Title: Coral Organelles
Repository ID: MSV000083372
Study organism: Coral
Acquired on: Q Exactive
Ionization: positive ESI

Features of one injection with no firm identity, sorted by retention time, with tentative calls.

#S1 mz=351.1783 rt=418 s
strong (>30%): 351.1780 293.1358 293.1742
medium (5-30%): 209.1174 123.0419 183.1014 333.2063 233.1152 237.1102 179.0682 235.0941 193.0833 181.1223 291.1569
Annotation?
Ion C17H28NaO6+, likely [M+Na]+ of C17H28O6; structure open.
Assigned peaks: 179.0682 C8H12NaO3+; 181.1223 C11H17O2+; 183.1014 C10H15O3+; 193.0833 C9H14NaO3+; 209.1174 C12H17O3+; 233.1152 C12H18NaO3+; 235.0941 C11H16NaO4+; 237.1102 C11H18NaO4+; 291.1569 C15H24NaO4+ loss of C2H4O2; 293.1358 C14H22NaO5+ loss of C3H6O; 293.1742 C17H25O4+ loss of H3NaO2; 351.1780 precursor

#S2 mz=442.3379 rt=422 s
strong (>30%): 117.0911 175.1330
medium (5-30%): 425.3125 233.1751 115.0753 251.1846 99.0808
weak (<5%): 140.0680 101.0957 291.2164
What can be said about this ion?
Likely PPG (7), CC(O)COC(C)COC(C)COC(C)COC(C)COC(C)COC(C)CO (C21H44O8, [M+NH4]+). Likely class: Organooxygen compounds.
Ranked candidates for C21H44O8 [M+NH4]+: PPG (7), CC(O)COC(C)COC(C)COC(C)COC(C)COC(C)COC(C)CO: 76%; CC(O)COCC(C)OCC(C)OCC(C)OCC(C)OCC(C)OCC(C)O: 4%; other: 20%
Assigned peaks: 99.0808 C6H11O+; 101.0957 C6H13O+; 115.0753 C6H11O2+; 117.0911 C6H13O2+; 175.1330 C9H19O3+; 233.1751 C12H25O4+; 251.1846 C12H27O5+; 425.3125 C21H45O8+ loss of NH3

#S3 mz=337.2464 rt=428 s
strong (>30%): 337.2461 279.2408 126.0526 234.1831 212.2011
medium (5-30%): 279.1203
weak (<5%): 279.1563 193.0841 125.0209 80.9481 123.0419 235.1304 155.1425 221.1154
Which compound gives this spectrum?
Likely 2-[3-(decanoylamino)propyl-dimethylazaniumyl]acetate, CCCCCCCCCC(=O)NCCC[N+](C)(C)CC(=O)[O-] (C17H34N2O3, [M+Na]+).
Ranked candidates for C17H34N2O3 [M+Na]+: 2-[3-(decanoylamino)propyl-dimethylazaniumyl]acetate, CCCCCCCCCC(=O)NCCC[N+](C)(C)CC(=O)[O-]: 71%; other: 29%
Assigned peaks: 125.0209 C4H6NaO3+; 126.0526 C4H9NNaO2+; 155.1425 C10H19O+ from *C(=O)CCCCCCCCC; 193.0841 C9H14NaO3+; 212.2011 C13H26NO+ from *CCCNC(=O)CCCCCCCCC; 234.1831 C13H25NNaO+; 235.1304 C12H20NaO3+; 279.2408 C15H32N2NaO+ from *[N+](C)(C)CCCNC(=O)CCCCCCCCC; 337.2461 precursor

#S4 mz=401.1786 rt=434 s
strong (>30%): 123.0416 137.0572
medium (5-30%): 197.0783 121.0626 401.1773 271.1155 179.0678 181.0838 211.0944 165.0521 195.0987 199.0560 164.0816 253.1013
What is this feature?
Ion C17H30NaO9+, likely [M+Na]+ of C17H30O9; structure open. A better scan would help confirm this.
Assigned peaks: 121.0626 C6H10NaO+; 137.0572 C6H10NaO2+; 165.0521 C7H10NaO3+; 179.0678 C8H12NaO3+; 181.0838 C8H14NaO3+; 195.0987 C9H16NaO3+; 197.0783 C8H14NaO4+; 211.0944 C9H16NaO4+; 271.1155 C11H20NaO6+; 401.1773 precursor

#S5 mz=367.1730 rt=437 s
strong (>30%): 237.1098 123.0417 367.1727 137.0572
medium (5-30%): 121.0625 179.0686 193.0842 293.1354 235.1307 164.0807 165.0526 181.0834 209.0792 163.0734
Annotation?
Ion C17H28NaO7+, likely [M+Na]+ of C17H28O7; structure open.
Assigned peaks: 121.0625 C6H10NaO+; 137.0572 C6H10NaO2+; 163.0734 C8H12NaO2+; 165.0526 C7H10NaO3+; 179.0686 C8H12NaO3+; 181.0834 C8H14NaO3+; 193.0842 C9H14NaO3+; 209.0792 C9H14NaO4+; 235.1307 C12H20NaO3+; 237.1098 C11H18NaO4+; 293.1354 C14H22NaO5+ loss of C3H6O2; 367.1727 precursor

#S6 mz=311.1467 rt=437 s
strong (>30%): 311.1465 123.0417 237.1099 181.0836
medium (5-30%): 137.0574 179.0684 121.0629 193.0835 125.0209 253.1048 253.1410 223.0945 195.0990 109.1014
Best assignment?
Ion C14H24NaO6+, likely [M+Na]+ of C14H24O6; structure open.
Assigned peaks: 109.1014 C8H13+; 121.0629 C6H10NaO+; 125.0209 C4H6NaO3+; 137.0574 C6H10NaO2+; 179.0684 C8H12NaO3+; 181.0836 C8H14NaO3+; 193.0835 C9H14NaO3+; 195.0990 C9H16NaO3+; 223.0945 C10H16NaO4+ loss of C4H8O2; 237.1099 C11H18NaO4+ loss of C3H6O2; 253.1048 C11H18NaO5+ loss of C3H6O; 253.1410 C12H22NaO4+ loss of C2H2O2; 311.1465 precursor

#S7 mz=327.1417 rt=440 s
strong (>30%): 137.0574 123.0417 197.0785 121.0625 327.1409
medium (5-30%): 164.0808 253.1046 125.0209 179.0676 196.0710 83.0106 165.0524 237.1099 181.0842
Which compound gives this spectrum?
Ion C14H24NaO7+, likely [M+Na]+ of C14H24O7; structure open.
Assigned peaks: 83.0106 C2H4NaO2+; 121.0625 C6H10NaO+; 125.0209 C4H6NaO3+; 137.0574 C6H10NaO2+; 165.0524 C7H10NaO3+; 179.0676 C8H12NaO3+; 181.0842 C8H14NaO3+; 197.0785 C8H14NaO4+; 237.1099 C11H18NaO4+ loss of C3H6O3; 253.1046 C11H18NaO5+ loss of C3H6O2; 327.1409 precursor

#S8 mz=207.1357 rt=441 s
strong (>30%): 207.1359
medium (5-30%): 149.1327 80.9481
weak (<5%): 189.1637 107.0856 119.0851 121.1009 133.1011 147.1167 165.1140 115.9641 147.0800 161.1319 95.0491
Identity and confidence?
Ion formula probably C11H20NaO2+.
Assigned peaks: 95.0491 C6H7O+; 107.0856 C8H11+; 119.0851 C9H11+ loss of C2H9NaO2; 121.1009 C9H13+ loss of C2H7NaO2; 133.1011 C10H13+ loss of CH7NaO2; 147.1167 C11H15+ loss of H5NaO2; 149.1327 C11H17+ loss of H3NaO2; 207.1359 precursor

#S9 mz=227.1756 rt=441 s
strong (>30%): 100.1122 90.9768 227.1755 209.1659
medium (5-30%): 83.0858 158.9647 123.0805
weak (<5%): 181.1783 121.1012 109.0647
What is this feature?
Ion C12H23N2O2+, likely [M+H]+ of C12H22N2O2; structure open.
Ranked candidates for C12H22N2O2 [M+H]+: 1,8-diazacyclotetradecane-2,7-dione, O=C1CCCCC(=O)NCCCCCCN1: 54%; other: 46%
Assigned peaks: 83.0858 C6H11+; 100.1122 C6H14N+; 209.1659 C12H21N2O+ loss of H2O; 227.1755 precursor

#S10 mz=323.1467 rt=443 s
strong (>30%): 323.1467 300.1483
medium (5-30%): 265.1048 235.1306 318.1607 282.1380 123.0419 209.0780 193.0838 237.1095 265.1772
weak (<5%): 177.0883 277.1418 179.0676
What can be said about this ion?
Ion formula probably C15H24NaO6+.
Assigned peaks: 177.0883 C9H14NaO2+; 179.0676 C8H12NaO3+; 193.0838 C9H14NaO3+; 209.0780 C9H14NaO4+; 235.1306 C12H20NaO3+ loss of C3H4O3; 237.1095 C11H18NaO4+ loss of C4H6O2; 265.1048 C12H18NaO5+ loss of C3H6O; 277.1418 C14H22NaO4+ loss of CH2O2; 323.1467 precursor

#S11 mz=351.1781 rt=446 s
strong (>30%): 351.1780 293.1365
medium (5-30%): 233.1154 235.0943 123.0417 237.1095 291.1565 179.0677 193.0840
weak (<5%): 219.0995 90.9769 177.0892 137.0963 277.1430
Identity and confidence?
Ion C17H28NaO6+, likely [M+Na]+ of C17H28O6; structure open.
Assigned peaks: 137.0963 C9H13O+; 177.0892 C9H14NaO2+; 179.0677 C8H12NaO3+; 193.0840 C9H14NaO3+; 219.0995 C11H16NaO3+; 233.1154 C12H18NaO3+; 235.0943 C11H16NaO4+; 237.1095 C11H18NaO4+; 277.1430 C16H21O4+ loss of CH7NaO2; 291.1565 C15H24NaO4+ loss of C2H4O2; 293.1365 C14H22NaO5+ loss of C3H6O; 351.1780 precursor

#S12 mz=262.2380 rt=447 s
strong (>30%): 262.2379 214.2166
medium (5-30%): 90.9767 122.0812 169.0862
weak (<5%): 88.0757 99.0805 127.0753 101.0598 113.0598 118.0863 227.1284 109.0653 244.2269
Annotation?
Ion formula probably C14H32NO3+.
Ranked candidates for C14H32NO3 [M]+: CCCCCCCCCC[N+](O)(CCO)CCO (in silico): 14%; other: 86%
Assigned peaks: 88.0757 C4H10NO+; 99.0805 C6H11O+; 101.0598 C5H9O2+; 109.0653 C7H9O+; 113.0598 C6H9O2+; 118.0863 C5H12NO2+; 122.0812 C4H12NO3+; 127.0753 C7H11O2+; 214.2166 C13H28NO+ loss of CH4O2; 244.2269 C14H30NO2+ loss of H2O; 262.2379 precursor

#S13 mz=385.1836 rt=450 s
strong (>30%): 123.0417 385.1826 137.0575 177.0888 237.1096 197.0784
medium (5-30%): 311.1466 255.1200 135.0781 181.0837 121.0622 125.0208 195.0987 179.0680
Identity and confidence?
Ion formula probably C17H30NaO8+. This ion alone may not settle the call.
Assigned peaks: 121.0622 C6H10NaO+; 125.0208 C4H6NaO3+; 135.0781 C7H12NaO+; 137.0575 C6H10NaO2+; 177.0888 C9H14NaO2+; 179.0680 C8H12NaO3+; 181.0837 C8H14NaO3+; 195.0987 C9H16NaO3+; 197.0784 C8H14NaO4+; 237.1096 C11H18NaO4+; 255.1200 C11H20NaO5+; 311.1466 C14H24NaO6+ loss of C3H6O2; 385.1826 precursor

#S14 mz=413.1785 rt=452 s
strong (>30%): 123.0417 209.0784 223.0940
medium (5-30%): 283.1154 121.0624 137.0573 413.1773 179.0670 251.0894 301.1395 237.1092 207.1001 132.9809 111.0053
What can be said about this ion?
Ion formula probably C18H30NaO9+.
Assigned peaks: 111.0053 C3H4NaO3+; 121.0624 C6H10NaO+; 137.0573 C6H10NaO2+; 207.1001 C10H16NaO3+; 209.0784 C9H14NaO4+; 223.0940 C10H16NaO4+; 237.1092 C11H18NaO4+; 251.0894 C11H16NaO5+; 283.1154 C12H20NaO6+; 413.1773 precursor

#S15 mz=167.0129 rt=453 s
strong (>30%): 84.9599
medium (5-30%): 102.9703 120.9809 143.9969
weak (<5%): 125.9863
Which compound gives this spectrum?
Reads as inorganic or metal-containing ion.
